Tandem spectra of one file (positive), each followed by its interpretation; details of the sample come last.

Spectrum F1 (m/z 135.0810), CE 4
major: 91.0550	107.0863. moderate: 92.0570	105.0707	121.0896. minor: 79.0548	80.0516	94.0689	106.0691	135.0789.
Best ion formula, uncertain: C9H11O+. This spectrum alone may not be enough to confirm it.
Chance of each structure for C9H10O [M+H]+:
- 3,4-Dimethylbenzaldehyde, Cc1ccc(C=O)cc1C (9%)
- 2,4-Dimethylbenzaldehyde, Cc1ccc(C=O)c(C)c1 (5%)
- 3,5-Dimethylbenzaldehyde, Cc1cc(C)cc(C=O)c1 (3%)
- not listed (83%)
Peaks:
- 107.0863 = C8H11+ loss of CO
- 105.0707 = C8H9+ loss of CH2O
- 91.0550 = C7H7+ loss of C2H4O
- 79.0548 = C6H7+ loss of C3H4O

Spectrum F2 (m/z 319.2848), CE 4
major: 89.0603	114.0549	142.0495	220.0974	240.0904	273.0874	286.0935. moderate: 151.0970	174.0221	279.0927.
Best ion formula, uncertain: C18H39O4+. This spectrum alone may not be enough to confirm it. Much of the strong signal is not assigned to this ion.

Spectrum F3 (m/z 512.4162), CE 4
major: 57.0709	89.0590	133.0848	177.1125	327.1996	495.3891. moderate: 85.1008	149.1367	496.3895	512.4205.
Mass differences fit NH3 to 495.3891. By mass alone: 85.1008 C6H13+. Formula: undetermined. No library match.

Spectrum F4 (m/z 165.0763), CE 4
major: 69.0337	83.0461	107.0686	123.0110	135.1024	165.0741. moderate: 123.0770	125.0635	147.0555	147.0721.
Formula: undetermined. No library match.

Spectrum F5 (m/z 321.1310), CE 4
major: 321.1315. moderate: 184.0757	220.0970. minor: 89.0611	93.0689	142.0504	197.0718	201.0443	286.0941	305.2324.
Mass differences fit H2O + NH3 to 286.0941. By mass alone: 142.0504 C6H8NO3+. Formula: undetermined. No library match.

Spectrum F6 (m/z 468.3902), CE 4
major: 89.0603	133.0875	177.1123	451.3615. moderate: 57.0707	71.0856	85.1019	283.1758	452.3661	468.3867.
Best ion formula, uncertain: C24H54NO7+. This spectrum alone may not be enough to confirm it.
Peaks:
- 468.3867 = C24H54NO7+ precursor
- 283.1758 = C12H27O7+ loss of C12H27N
- 85.1019 = C6H13+
- 71.0856 = C5H11+
- 57.0707 = C4H9+

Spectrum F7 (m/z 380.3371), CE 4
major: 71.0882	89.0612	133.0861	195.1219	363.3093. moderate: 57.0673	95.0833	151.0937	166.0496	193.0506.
Best ion formula, uncertain: C20H46NO5+.

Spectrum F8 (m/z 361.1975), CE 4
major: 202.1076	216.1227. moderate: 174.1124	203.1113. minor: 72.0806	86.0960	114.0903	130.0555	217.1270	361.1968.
Candidate ion formulas, none certain: C16H29N2O7+ (52% of fragment height). Top candidate: [M+H]+ of C16H28N2O7. Assuming C16H29N2O7+: fragments: 216.1227 C10H18NO4+, 202.1076 C9H16NO4+, 174.1124 C8H16NO3+, 86.0960 C5H12N+, 72.0806 C4H10N+. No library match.

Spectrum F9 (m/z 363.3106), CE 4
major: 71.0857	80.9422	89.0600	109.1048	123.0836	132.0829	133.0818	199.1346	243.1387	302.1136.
Best ion formula, uncertain: C20H43O5+. Another ion of the same compound would help confirm this. Much of the strong signal is not assigned to this ion.

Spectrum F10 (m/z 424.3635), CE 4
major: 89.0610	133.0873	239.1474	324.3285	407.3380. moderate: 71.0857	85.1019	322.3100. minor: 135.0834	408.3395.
Best ion formula, uncertain: C22H50NO6+.

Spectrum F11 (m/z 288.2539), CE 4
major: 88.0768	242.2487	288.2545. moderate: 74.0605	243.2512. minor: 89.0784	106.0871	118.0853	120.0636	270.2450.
Mass differences fit CH2O2 to 242.2487. By mass alone: 106.0871 C4H12NO2+, 74.0605 C3H8NO+. Formula: undetermined. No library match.

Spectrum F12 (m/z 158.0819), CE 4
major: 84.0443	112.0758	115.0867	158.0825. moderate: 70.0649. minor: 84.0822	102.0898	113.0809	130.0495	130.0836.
Mass differences fit CH2O2 to 112.0758. By mass alone: 112.0758 C6H10NO+, 84.0443 C4H6NO+, 70.0649 C4H8N+. Formula: undetermined. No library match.

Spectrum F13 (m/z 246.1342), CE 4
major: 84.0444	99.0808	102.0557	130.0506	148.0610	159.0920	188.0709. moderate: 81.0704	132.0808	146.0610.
[M+H]+ of C11H19NO5; a weak lead is Glu-C6:0, CCCCCC(=O)NC(CCC(=O)O)C(=O)O or something close to it. Class: Carboxylic acids and derivatives.
Chance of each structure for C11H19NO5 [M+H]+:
- Glu-C6:0, CCCCCC(=O)NC(CCC(=O)O)C(=O)O (43%)
- 2-(3-methylpentanoylamino)pentanedioic acid, CCC(C)CC(=O)NC(CCC(=O)O)C(=O)O (17%)
- 2-(4-methylpentanoylamino)pentanedioic acid, CC(C)CCC(=O)NC(CCC(=O)O)C(=O)O (in silico) (3%)
- not listed (37%)
Peaks:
- 148.0610 = C5H10NO4+ loss of C6H10O
- 146.0610 = C9H8NO+ loss of C2H12O4
- 132.0808 = C9H10N+ loss of C2H10O5
- 130.0506 = C5H8NO3+ loss of C6H12O2
- 102.0557 = C4H8NO2+ loss of C7H12O3
- 99.0808 = C6H11O+ loss of C5H9NO4
- 84.0444 = C4H6NO+ loss of C7H14O4
- 81.0704 = C6H9+ loss of C5H11NO5

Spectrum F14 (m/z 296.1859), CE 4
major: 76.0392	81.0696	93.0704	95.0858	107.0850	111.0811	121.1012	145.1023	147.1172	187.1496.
Best ion formula, uncertain: C16H26NO4+.
Peaks:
- 187.1496 = C14H19+ loss of C2H7NO4
- 147.1172 = C11H15+ loss of C5H11NO4
- 145.1023 = C11H13+ loss of C5H13NO4
- 121.1012 = C9H13+ loss of C7H13NO4
- 111.0811 = C7H11O+ loss of C9H15NO3
- 107.0850 = C8H11+ loss of C8H15NO4
- 95.0858 = C7H11+
- 93.0704 = C7H9+
- 81.0696 = C6H9+
- 76.0392 = C2H6NO2+

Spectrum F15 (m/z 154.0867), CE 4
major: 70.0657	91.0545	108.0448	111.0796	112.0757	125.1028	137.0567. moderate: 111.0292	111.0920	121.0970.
Ion formula C8H12NO2+; adduct and structure open.
